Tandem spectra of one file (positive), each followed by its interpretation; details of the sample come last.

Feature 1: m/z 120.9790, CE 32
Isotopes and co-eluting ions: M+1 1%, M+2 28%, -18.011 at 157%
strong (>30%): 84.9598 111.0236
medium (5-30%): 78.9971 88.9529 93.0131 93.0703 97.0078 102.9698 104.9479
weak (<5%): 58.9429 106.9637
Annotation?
Losses from the precursor: CH4O to 88.9529. No formula scored well. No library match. Retention time: 187 s.

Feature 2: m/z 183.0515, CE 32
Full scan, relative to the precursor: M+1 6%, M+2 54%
strong (>30%): 183.0514 [C6H7N4O3+ precursor]
medium (5-30%): 126.0300 [C4H4N3O2+ (loss of C2H3NO)] 155.0566 [C5H7N4O2+ (loss of CO)]
weak (<5%): 70.0398 72.9369 98.0347 [C3H4N3O+ (loss of C3H3NO2)] 104.9630 105.9350 106.9349 132.9580 150.9638 152.0092 168.9747
Identity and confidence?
Ion C6H7N4O3+, likely [M+H]+ of C6H6N4O3; structure open. The call may need more than this one scan. Retention time: 188 s.
Possible structures for C6H6N4O3 [M+H]+ (probability): 1-methyluric acid, Cn1c(=O)[nH]c2[nH]c(=O)[nH]c2c1=O, p=0.27; 3-methyl-4,9-dihydropurine-2,6,8-trione, CN1C(=O)NC(=O)C2=NC(=O)NC21, p=0.20; CN1C(=O)NC(=N)C(=NC=O)C1=O, p=0.13; 2-methoxy-7,9-dihydro-1H-purine-6,8-dione, COc1nc2[nH]c(=O)[nH]c2c(=O)[nH]1, p=0.05; none of these, p=0.35

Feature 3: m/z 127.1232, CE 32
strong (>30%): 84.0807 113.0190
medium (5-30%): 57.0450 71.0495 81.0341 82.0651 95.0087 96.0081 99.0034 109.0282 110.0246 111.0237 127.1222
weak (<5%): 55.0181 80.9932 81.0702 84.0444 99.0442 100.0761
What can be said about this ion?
Tentative composition C7H15N2+. The call may need more than this one scan. The spectrum may be mixed. Retention time: 188 s.

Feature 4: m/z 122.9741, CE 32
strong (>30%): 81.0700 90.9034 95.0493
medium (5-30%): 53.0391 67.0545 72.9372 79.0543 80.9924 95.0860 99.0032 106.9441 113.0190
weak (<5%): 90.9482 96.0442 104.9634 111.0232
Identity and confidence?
No formula scored well. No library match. The spectrum may be mixed. Retention time: 189 s.

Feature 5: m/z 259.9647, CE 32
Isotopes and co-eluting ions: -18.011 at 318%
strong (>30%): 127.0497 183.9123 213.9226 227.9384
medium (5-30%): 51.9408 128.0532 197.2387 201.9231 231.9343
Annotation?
Reads as inorganic or metal-containing ion. Retention time: 189 s.

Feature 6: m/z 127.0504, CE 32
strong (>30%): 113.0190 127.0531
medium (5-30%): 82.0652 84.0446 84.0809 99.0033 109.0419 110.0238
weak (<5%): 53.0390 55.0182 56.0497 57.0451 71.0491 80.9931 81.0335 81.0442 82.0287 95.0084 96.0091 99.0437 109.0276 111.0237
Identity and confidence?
Losses from the precursor: NH3 to 110.0238. Low-mass fragments fit 110.0238 C5H4NO2+, 84.0446 C4H6NO+, 82.0287 C4H4NO+, 81.0335 C5H5O+, 71.0491 C4H7O+. No formula scored well. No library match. The spectrum may be mixed. Retention time: 190 s.

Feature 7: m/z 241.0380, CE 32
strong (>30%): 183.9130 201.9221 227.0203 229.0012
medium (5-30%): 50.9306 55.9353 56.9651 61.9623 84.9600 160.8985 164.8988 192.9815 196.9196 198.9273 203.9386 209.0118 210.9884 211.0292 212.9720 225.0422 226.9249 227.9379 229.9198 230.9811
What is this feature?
Reads as metal adduct ion. Retention time: 191 s.

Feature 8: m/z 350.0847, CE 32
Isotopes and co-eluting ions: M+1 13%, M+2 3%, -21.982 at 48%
strong (>30%): 174.0527 [C8H9NNaO2+ (loss of C6H8O6)] 350.0846 [C14H17NNaO8+ precursor]
weak (<5%): 199.0216
What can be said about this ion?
Likely Acetaminophen glucuronide, CC(=O)Nc1ccc(OC2OC(C(=O)O)C(O)C(O)C2O)cc1 or a close isomer (C14H17NO8, [M+Na]+). Class: Organooxygen compounds. Retention time: 191 s.
Possible structures for C14H17NO8 [M+Na]+ (probability): Acetaminophen glucuronide, CC(=O)Nc1ccc(OC2OC(C(=O)O)C(O)C(O)C2O)cc1, p=0.74; CC(=O)Nc1ccccc1OC1OC(C(=O)O)C(O)C(O)C1O, p=0.12; none of these, p=0.14

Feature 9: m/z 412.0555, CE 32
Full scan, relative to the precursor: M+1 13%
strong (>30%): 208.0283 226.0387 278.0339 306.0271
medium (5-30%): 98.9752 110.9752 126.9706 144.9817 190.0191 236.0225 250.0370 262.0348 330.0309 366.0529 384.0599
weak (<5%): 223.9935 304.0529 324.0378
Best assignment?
Losses from the precursor: CO to 384.0599. Tentative formulas, best first: C15H17F2KN3O4S+, score 0.27. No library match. Retention time: 191 s.

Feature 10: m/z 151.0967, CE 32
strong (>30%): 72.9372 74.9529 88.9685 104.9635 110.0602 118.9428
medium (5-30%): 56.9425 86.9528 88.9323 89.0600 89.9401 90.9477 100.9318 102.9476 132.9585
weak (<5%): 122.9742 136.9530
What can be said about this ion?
Reads as inorganic or metal-containing ion. The spectrum may be mixed. Retention time: 191 s.

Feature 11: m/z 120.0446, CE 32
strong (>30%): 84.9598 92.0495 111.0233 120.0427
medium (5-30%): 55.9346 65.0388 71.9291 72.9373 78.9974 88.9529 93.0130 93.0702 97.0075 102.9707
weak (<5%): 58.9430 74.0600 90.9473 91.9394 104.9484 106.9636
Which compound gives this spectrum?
Losses from the precursor: CO to 92.0495. Low-mass fragments fit 92.0495 C6H6N+, 65.0388 C5H5+. No formula scored well. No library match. The spectrum may be mixed. Retention time: 191 s.

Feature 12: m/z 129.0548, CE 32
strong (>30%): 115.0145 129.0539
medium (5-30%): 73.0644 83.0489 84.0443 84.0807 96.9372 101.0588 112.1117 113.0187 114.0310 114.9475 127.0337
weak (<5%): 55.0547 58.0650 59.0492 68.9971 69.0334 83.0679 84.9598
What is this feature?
Low-mass fragments fit 84.0443 C4H6NO+, 83.0489 C5H7O+, 73.0644 C4H9O+, 69.0334 C4H5O+, 55.0547 C4H7+. No formula scored well. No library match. The spectrum may be mixed. Retention time: 192 s.

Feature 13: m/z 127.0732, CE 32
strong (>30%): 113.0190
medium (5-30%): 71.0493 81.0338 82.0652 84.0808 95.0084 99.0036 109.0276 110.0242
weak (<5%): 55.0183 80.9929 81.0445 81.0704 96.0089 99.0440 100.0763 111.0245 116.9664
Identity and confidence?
Low-mass fragments fit 82.0652 C5H8N+, 81.0338 C5H5O+, 71.0493 C4H7O+. No formula scored well. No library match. The spectrum may be mixed. Retention time: 192 s.

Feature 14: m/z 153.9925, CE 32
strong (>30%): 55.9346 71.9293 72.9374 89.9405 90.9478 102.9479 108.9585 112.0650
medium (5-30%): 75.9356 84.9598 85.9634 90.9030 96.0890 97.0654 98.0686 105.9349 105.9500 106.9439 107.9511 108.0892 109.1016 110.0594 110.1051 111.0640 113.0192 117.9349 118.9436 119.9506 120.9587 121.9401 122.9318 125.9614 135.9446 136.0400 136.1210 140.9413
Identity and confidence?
Reads as inorganic or metal-containing ion. The spectrum may be mixed. Retention time: 192 s.

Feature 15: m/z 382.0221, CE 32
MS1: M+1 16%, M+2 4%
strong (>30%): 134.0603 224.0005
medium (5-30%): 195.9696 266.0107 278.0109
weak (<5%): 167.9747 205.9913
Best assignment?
No formula scored well. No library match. Retention time: 192 s.

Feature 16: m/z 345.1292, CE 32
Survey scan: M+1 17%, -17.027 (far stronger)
strong (>30%): 152.0709 [C8H10NO2+ (loss of C6H11NO6)]
medium (5-30%): 100.6048
weak (<5%): 132.5614
Which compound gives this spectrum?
Ion formula C14H21N2O8+; adduct and structure open. This scan alone may not settle the call. Retention time: 193 s.

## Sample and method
Species: Homo sapiens
MS platform: Thermo Q Exactive HF-X Orbitrap
Preparation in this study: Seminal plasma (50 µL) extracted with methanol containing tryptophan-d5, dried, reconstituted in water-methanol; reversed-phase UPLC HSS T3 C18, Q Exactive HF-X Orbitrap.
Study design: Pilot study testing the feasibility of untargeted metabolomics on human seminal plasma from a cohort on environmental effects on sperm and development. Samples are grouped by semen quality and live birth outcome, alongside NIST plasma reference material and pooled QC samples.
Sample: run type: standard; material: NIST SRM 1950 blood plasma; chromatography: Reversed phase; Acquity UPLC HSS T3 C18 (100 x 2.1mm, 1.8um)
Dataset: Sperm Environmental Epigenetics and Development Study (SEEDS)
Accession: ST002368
